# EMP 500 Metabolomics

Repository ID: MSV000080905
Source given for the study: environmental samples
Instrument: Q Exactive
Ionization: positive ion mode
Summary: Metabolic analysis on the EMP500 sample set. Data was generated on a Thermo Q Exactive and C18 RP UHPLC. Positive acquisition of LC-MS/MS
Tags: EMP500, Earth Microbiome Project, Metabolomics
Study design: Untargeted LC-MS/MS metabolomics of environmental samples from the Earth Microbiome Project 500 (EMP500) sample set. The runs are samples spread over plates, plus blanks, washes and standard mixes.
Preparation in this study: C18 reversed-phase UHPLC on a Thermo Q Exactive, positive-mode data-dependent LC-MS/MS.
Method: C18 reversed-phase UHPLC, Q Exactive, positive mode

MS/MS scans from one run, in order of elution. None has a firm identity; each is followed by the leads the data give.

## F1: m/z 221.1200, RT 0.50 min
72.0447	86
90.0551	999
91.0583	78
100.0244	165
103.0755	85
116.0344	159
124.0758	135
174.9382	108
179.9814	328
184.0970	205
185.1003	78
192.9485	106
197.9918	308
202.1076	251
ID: C9H18NO5+; most likely C9H17NO5 as [M+H]+. No structure assigned. What was isolated is the M+1 isotope of that ion. Confidence 0.92.

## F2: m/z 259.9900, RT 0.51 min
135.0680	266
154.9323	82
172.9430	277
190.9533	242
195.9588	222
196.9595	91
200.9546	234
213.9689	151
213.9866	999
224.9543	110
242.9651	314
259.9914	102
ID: Likely 3-Bromo-tyrosine, NC(Cc1ccc(O)c(Br)c1)C(=O)O (C9H10BrNO3, [M+H]+). Class: Carboxylic acids and derivatives. Confidence 0.72.
Peak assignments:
- 259.9914 precursor
- 242.9651 C9H8BrO3+ (loss of NH3)
- 224.9543 C9H6BrO2+ (loss of H2O + NH3)
- 213.9866 C8H9BrNO+ (loss of CH2O2)
- 200.9546 C7H6BrO2+ (loss of C2H5NO)
- 135.0680 C8H9NO+•
Candidates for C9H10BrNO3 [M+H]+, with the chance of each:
- 3-Bromo-tyrosine, NC(Cc1ccc(O)c(Br)c1)C(=O)O 0.72
- other 0.28

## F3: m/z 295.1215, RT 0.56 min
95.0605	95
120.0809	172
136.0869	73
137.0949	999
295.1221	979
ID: Low-mass fragments fit 120.0809 C8H10N+, 95.0605 C5H7N2+. Candidate ion formulas, none certain: C13H19N4O2S+, score 0.12. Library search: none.
